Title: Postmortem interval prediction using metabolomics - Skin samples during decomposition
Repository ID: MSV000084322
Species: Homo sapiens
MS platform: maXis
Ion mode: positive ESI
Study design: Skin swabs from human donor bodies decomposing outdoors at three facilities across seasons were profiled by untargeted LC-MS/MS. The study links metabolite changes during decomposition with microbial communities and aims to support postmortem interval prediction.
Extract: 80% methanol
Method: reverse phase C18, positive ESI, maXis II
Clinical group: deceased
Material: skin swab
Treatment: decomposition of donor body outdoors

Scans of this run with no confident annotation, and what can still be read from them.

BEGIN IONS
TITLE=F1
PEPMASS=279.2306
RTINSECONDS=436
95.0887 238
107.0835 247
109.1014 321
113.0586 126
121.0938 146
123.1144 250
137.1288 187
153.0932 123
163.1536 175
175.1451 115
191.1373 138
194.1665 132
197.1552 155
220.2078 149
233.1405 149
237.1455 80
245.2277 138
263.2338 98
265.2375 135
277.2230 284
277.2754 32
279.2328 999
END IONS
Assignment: Ion formula C18H31O2+; adduct and structure open. This scan alone may not settle the call.

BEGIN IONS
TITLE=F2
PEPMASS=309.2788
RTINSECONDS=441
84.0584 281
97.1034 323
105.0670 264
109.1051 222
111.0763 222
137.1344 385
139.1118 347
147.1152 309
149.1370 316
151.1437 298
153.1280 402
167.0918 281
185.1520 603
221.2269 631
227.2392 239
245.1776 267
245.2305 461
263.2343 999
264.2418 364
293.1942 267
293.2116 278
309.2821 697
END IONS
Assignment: Tentative composition C20H37O2+. Much of the strong signal is not assigned to this ion.

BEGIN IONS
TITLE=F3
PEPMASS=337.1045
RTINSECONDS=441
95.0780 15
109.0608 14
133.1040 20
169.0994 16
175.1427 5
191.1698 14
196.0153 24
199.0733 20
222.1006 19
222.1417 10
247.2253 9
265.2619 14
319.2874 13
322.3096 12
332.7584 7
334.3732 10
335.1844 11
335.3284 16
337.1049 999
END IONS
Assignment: Ion formula C18H18NaO5+; adduct and structure open. Another ion of the same compound would help confirm this.

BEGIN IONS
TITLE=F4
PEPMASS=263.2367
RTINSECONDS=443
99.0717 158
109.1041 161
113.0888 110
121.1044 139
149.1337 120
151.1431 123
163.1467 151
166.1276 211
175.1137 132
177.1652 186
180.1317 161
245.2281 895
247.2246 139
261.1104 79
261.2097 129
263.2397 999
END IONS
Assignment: Ion formula C18H31O+; adduct and structure open.

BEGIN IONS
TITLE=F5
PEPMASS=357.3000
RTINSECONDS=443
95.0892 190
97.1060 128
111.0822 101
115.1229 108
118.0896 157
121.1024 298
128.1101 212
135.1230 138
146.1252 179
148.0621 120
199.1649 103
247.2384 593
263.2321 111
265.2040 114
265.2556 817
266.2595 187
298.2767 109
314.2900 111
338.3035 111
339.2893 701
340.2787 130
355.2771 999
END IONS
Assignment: Ion formula C21H41O4+; adduct and structure open. Much of the strong signal is not assigned to this ion.

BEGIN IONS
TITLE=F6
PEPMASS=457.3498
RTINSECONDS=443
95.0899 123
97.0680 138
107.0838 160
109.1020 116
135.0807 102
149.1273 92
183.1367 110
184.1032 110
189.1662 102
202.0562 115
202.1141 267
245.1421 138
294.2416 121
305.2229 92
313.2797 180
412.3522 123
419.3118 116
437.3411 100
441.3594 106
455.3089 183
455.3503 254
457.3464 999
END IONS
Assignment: Fragments with one fitting formula: 149.1273 C6H17N2O2+, 109.1020 C8H13+. No confident formula. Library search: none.

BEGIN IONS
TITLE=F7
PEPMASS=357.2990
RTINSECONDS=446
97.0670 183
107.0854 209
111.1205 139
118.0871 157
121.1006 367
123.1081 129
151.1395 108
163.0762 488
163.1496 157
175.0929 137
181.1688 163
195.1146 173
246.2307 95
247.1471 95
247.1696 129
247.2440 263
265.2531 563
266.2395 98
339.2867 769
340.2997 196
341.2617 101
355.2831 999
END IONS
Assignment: C21H41O4+; most likely C21H40O4 as [M+H]+. No structure assigned.

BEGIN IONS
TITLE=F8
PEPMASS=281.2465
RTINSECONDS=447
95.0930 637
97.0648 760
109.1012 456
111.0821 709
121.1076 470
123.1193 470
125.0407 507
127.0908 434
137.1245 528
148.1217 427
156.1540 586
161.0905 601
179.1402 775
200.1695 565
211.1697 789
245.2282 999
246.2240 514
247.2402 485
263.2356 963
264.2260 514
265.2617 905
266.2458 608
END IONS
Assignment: Tentative composition C18H33O2+. Much of the strong signal is not assigned to this ion.

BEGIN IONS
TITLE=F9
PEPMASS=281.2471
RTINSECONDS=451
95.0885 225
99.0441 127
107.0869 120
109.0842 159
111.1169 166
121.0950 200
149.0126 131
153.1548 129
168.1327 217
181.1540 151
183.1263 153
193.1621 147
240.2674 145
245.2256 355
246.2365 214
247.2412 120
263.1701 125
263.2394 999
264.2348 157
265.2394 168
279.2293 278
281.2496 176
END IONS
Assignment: Ion formula C18H33O2+; adduct and structure open. Much of the strong signal is not assigned to this ion.

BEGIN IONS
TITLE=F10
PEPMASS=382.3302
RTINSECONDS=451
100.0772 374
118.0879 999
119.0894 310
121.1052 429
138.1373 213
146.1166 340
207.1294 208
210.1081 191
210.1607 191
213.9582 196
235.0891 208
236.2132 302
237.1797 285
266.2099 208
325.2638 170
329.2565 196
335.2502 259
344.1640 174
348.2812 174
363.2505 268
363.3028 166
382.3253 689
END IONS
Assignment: Fragments with one fitting formula: 118.0879 C5H12NO2+, 100.0772 C5H10NO+. No confident formula. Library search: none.

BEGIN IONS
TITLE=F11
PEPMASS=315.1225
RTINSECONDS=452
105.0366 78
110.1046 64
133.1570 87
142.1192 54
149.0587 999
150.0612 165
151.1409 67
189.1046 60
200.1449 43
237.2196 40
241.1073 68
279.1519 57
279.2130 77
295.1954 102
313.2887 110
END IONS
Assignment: [M+H]+ of C18H18O5; best candidate, uncertain: Diethylene glycol dibenzoate, O=C(OCCOCCOC(=O)c1ccccc1)c1ccccc1.
Fragment ions: 149.0587 C9H9O2+ loss of C9H10O3
Candidates for C18H18O5 [M+H]+, with the chance of each: Diethylene glycol dibenzoate, O=C(OCCOCCOC(=O)c1ccccc1)c1ccccc1: 56% | something else: 44%

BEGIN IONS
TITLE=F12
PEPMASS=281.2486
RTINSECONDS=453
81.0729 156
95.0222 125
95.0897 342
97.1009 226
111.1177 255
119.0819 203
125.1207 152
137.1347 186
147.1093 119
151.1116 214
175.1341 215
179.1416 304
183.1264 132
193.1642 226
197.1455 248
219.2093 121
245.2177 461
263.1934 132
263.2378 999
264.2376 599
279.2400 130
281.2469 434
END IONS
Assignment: Tentative composition C18H33O2+. Much of the strong signal is not assigned to this ion.

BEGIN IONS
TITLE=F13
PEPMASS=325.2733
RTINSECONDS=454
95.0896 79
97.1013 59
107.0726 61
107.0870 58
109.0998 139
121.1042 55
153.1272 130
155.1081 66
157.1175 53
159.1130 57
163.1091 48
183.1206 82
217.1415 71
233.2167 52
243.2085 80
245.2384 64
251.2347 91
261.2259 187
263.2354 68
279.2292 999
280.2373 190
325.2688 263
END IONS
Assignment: Tentative composition C20H37O3+.
Fragment ions: 97.1013 C7H13+ | 107.0870 C8H11+ | 109.0998 C8H13+ | 153.1272 C10H17O+ loss of C10H20O2 | 155.1081 C9H15O2+ loss of C11H22O | 243.2085 C18H27+ loss of C2H10O3 | 251.2347 C17H31O+ loss of C3H6O2 | 263.2354 C18H31O+ loss of C2H6O2 | 279.2292 C18H31O2+ loss of C2H6O

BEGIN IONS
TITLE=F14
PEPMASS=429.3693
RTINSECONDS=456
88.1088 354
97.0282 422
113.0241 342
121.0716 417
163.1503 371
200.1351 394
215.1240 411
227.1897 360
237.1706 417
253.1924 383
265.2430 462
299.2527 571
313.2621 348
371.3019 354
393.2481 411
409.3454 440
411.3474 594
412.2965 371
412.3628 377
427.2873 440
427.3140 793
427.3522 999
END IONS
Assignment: Tentative composition C29H49O2+. This scan alone may not settle the call. Much of the strong signal is not assigned to this ion.

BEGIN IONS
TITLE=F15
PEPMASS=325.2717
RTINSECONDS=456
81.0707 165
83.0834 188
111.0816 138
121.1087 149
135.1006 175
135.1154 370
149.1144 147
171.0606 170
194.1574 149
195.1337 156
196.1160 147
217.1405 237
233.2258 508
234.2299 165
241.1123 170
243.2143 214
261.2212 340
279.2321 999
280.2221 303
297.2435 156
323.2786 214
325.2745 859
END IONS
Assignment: Tentative composition C20H37O3+. This scan alone may not settle the call.

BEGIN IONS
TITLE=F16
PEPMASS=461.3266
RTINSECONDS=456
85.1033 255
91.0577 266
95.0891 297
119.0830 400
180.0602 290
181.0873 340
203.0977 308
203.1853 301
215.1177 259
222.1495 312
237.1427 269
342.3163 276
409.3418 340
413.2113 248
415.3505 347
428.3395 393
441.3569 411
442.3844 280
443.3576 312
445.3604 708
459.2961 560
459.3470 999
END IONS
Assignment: Tentative composition C28H45O5+. This scan alone may not settle the call. Much of the strong signal is not assigned to this ion.

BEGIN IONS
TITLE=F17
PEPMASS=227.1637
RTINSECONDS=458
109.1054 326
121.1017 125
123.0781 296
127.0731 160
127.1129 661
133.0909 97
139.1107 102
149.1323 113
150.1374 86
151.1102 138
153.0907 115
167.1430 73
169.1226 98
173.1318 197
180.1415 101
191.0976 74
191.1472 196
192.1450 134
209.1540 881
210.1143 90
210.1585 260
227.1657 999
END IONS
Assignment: C13H23O3+; most likely C13H22O3 as [M+H]+. No structure assigned.
Fragment ions: 121.1017 C9H13+ loss of C4H10O3 | 127.1129 C8H15O+ loss of C5H8O2 | 139.1107 C9H15O+ loss of C4H8O2 | 149.1323 C11H17+ loss of C2H6O3 | 151.1102 C10H15O+ loss of C3H8O2 | 153.0907 C9H13O2+ loss of C4H10O | 167.1430 C11H19O+ loss of C2H4O2 | 169.1226 C10H17O2+ loss of C3H6O | 173.1318 C13H17+ loss of 3 H2O | 209.1540 C13H21O2+ loss of H2O | 227.1657 precursor

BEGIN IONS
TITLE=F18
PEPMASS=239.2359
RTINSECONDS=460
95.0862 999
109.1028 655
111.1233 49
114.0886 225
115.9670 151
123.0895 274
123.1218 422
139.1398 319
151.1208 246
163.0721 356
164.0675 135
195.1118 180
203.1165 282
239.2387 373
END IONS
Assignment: C16H31O+; most likely C16H30O as [M+H]+. No structure assigned. Much of the strong signal is not assigned to this ion.

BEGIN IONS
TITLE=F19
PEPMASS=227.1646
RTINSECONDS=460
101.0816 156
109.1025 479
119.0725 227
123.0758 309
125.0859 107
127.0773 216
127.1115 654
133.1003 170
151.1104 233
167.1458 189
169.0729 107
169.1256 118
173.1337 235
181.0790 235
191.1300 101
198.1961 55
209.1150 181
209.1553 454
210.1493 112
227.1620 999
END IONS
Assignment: Tentative composition C13H23O3+.
Fragment ions: 109.1025 C8H13+ loss of C5H10O3 | 127.1115 C8H15O+ loss of C5H8O2 | 133.1003 C10H13+ loss of C3H10O3 | 151.1104 C10H15O+ loss of C3H8O2 | 173.1337 C13H17+ loss of 3 H2O | 209.1553 C13H21O2+ loss of H2O | 227.1620 precursor
Candidates for C13H22O3 [M+H]+, with the chance of each: 6,6-dimethyl-2,5,10-undecanetrione, CC(=O)CCCC(C)(C)C(=O)CCC(C)=O: 17% | CC1COC2(CC3CCC2(C)OC3(C)C)O1: 5% | CC1=CC(=O)CC(C)(C)C1CCC(O)CO: 4% | something else: 74%

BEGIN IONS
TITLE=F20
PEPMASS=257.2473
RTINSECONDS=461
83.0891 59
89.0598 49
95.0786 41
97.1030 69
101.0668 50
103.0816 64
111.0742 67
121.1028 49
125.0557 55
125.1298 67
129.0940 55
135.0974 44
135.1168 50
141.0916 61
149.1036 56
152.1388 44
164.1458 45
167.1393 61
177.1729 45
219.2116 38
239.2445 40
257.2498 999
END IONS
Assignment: Tentative composition C16H33O2+.

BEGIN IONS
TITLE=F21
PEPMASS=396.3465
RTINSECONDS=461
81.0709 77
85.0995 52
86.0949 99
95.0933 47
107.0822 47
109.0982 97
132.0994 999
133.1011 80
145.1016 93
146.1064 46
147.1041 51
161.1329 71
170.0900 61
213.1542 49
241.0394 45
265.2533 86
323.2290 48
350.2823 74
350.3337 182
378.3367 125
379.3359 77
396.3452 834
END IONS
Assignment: C24H46NO3+; most likely C24H45NO3 as [M+H]+. No structure assigned.

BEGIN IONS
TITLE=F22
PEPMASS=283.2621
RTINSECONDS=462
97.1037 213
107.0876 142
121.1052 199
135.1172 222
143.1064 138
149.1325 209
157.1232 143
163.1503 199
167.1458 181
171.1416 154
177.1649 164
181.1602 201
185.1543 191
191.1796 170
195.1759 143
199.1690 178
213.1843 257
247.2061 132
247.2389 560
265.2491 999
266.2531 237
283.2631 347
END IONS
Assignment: Ion formula C18H35O2+; adduct and structure open. This scan alone may not settle the call.
